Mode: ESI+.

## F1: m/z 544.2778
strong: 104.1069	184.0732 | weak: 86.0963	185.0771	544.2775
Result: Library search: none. Candidate ion formulas, none certain: C30H39N3NaO5+ 0.23. Fragments with one fitting formula: 104.1069 C5H14NO+, 86.0963 C5H12N+. Often a marker: 104.1069 (choline); isomers are possible. It comes off at 13.8 min.

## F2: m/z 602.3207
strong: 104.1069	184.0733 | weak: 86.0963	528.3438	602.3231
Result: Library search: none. No confident formula. Fragments with one fitting formula: 104.1069 C5H14NO+, 86.0963 C5H12N+. Often a marker: 104.1069 (choline); isomers are possible. It comes off at 13.8 min.

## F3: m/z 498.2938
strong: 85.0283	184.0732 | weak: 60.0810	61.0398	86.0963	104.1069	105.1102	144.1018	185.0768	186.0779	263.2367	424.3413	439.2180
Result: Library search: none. No confident formula. Fragments with one fitting formula: 104.1069 C5H14NO+, 86.0963 C5H12N+, 85.0283 C4H5O2+, 60.0810 C3H10N+. Often a marker: 104.1069 (choline), 85.0283 (the acylcarnitine marker); isomers are possible. It comes off at 13.8 min.

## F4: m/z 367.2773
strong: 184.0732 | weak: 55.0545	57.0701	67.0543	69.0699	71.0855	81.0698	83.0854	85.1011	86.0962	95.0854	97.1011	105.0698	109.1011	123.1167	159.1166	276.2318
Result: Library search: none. No confident formula. Fragments with one fitting formula: 159.1166 C12H15+, 109.1011 C8H13+, 95.0854 C7H11+, 85.1011 C6H13+, 83.0854 C6H11+, 81.0698 C6H9+, 71.0855 C5H11+, 69.0699 C5H9+, 57.0701 C4H9+. It comes off at 13.8 min.

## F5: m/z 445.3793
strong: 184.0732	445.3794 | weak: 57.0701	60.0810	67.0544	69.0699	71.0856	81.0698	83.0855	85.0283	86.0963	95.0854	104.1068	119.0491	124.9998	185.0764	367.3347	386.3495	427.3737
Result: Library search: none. No confident formula. Fragments with one fitting formula: 95.0854 C7H11+, 86.0963 C5H12N+, 85.0283 C4H5O2+, 81.0698 C6H9+, 69.0699 C5H9+, 57.0701 C4H9+. It comes off at 13.8 min.

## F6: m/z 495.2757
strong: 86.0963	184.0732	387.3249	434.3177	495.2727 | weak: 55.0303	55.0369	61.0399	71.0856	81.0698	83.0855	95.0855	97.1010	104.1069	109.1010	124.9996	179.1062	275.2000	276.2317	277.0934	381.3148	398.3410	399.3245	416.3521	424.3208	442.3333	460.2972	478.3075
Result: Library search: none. No confident formula. Fragments with one fitting formula: 104.1069 C5H14NO+, 95.0855 C7H11+, 86.0963 C5H12N+. It comes off at 13.8 min.

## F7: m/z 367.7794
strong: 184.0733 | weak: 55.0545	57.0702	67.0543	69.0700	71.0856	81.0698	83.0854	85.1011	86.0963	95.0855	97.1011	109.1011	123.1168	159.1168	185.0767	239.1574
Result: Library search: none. No confident formula. Fragments with one fitting formula: 109.1011 C8H13+, 95.0855 C7H11+, 86.0963 C5H12N+, 85.1011 C6H13+, 83.0854 C6H11+, 81.0698 C6H9+, 71.0856 C5H11+, 69.0700 C5H9+, 57.0702 C4H9+. It comes off at 13.9 min.

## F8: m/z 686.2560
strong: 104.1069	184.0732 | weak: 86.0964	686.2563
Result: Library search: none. Candidate ion formulas, none certain: C36H41NNaO11+ 0.31. Fragments with one fitting formula: 104.1069 C5H14NO+, 86.0964 C5H12N+. Often a marker: 104.1069 (choline); isomers are possible. It comes off at 13.8 min.

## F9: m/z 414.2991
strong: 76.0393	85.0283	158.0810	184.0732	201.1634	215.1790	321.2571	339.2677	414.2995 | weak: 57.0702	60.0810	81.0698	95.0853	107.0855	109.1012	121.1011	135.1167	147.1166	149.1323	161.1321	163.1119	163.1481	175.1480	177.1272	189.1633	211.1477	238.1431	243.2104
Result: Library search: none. No confident formula. Precursor loses C2H5NO2 to 339.2677. Fragments with one fitting formula: 163.1481 C12H19+, 163.1119 C11H15O+, 161.1321 C12H17+, 158.0810 C7H12NO3+, 149.1323 C11H17+, 147.1166 C11H15+, 135.1167 C10H15+, 121.1011 C9H13+, 109.1012 C8H13+, 107.0855 C8H11+, 95.0853 C7H11+, 85.0283 C4H5O2+, 81.0698 C6H9+, 76.0393 C2H6NO2+, 60.0810 C3H10N+, 57.0702 C4H9+. Often a marker: 85.0283 (the acylcarnitine marker); isomers are possible. It comes off at 13.8 min.

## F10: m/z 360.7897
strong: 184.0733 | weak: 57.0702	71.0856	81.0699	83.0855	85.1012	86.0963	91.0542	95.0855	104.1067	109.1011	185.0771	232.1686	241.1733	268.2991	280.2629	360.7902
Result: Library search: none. No confident formula. Fragments with one fitting formula: 95.0855 C7H11+, 86.0963 C5H12N+, 85.1012 C6H13+, 71.0856 C5H11+, 57.0702 C4H9+. It comes off at 13.9 min.

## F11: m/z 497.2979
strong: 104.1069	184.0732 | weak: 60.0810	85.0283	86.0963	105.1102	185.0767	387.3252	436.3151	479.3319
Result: Ion formula probably C22H46N2O8P+. Likely class: Glycerophospholipids. It comes off at 13.8 min.
Fragment ions: 60.0810 = C3H10N+ | 85.0283 = C4H5O2+ | 86.0963 = C5H12N+ | 104.1069 = C5H14NO+ | 184.0732 = C5H15NO4P+

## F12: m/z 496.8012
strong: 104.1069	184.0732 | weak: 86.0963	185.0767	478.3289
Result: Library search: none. No confident formula. Fragments with one fitting formula: 104.1069 C5H14NO+, 86.0963 C5H12N+. Often a marker: 104.1069 (choline); isomers are possible. It comes off at 13.8 min.

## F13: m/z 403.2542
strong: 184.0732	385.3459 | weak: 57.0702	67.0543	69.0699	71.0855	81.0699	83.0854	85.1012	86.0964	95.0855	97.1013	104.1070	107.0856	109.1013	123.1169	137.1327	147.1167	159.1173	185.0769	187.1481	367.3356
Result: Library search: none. No confident formula. Fragments with one fitting formula: 159.1173 C12H15+, 123.1169 C9H15+, 109.1013 C8H13+, 97.1013 C7H13+, 95.0855 C7H11+, 85.1012 C6H13+, 83.0854 C6H11+, 81.0699 C6H9+, 71.0855 C5H11+, 69.0699 C5H9+, 57.0702 C4H9+. It comes off at 13.9 min.

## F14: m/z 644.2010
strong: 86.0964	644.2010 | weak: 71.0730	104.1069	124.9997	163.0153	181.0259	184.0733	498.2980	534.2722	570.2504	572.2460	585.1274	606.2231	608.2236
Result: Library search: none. No confident formula. Precursor loses HCl to 608.2236, C3H9N to 585.1274. Fragments with one fitting formula: 104.1069 C5H14NO+, 86.0964 C5H12N+. It comes off at 13.7 min.

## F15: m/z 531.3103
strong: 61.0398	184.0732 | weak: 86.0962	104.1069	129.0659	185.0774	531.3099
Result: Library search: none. Candidate ion formulas, none certain: C26H47N2O7S+ 0.28; C26H49N2O5P2+ 0.09. Fragments with one fitting formula: 104.1069 C5H14NO+, 86.0962 C5H12N+. It comes off at 13.8 min.

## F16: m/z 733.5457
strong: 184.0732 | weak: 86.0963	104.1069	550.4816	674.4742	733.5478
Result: Ion formula probably C39H78N2O8P+. It comes off at 13.9 min.
Fragment ions: 86.0963 = C5H12N+ | 104.1069 = C5H14NO+ | 184.0732 = C5H15NO4P+ | 674.4742 = C36H69NO8P+ (loss of C3H9N) | 733.5478 = C39H78N2O8P+ precursor

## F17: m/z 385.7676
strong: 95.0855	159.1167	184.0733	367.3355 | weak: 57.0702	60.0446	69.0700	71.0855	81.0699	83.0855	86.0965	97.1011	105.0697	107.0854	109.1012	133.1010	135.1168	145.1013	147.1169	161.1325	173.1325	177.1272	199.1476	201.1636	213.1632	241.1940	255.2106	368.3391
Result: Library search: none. No confident formula. Fragments with one fitting formula: 173.1325 C13H17+, 161.1325 C12H17+, 159.1167 C12H15+, 147.1169 C11H15+, 145.1013 C11H13+, 135.1168 C10H15+, 133.1010 C10H13+, 109.1012 C8H13+, 107.0854 C8H11+, 105.0697 C8H9+, 97.1011 C7H13+, 95.0855 C7H11+, 86.0965 C5H12N+, 83.0855 C6H11+, 81.0699 C6H9+, 71.0855 C5H11+, 69.0700 C5H9+, 60.0446 C2H6NO+, 57.0702 C4H9+. It comes off at 13.9 min.

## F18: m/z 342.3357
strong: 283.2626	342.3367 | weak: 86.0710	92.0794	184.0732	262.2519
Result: [M]+ of C21H44NO2; a weak lead is hexadecanoylcholine, CCCCCCCCCCCCCCCC(=O)OCC[N+](C)(C)C or something close to it. Likely class: Organonitrogen compounds. It comes off at 13.8 min.
Ranked candidates for C21H44NO2 [M]+: hexadecanoylcholine, CCCCCCCCCCCCCCCC(=O)OCC[N+](C)(C)C 64% | not listed 36%
Fragment ions: 283.2626 = C18H35O2+ (loss of C3H9N) | 342.3367 = C21H44NO2+ precursor

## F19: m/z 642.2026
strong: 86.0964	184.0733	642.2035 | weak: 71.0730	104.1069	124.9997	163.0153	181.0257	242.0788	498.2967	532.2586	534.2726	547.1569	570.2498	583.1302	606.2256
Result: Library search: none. No confident formula. Precursor loses HCl to 606.2256, C3H9N to 583.1302. Fragments with one fitting formula: 104.1069 C5H14NO+, 86.0964 C5H12N+. Often a marker: 104.1069 (choline); isomers are possible. It comes off at 13.7 min.

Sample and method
Organism: Homo sapiens
Material: plasma
Method: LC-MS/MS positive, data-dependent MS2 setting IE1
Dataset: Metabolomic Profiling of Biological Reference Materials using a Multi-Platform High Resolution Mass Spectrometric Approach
Tags: Metabolomics, Biofluid
MassIVE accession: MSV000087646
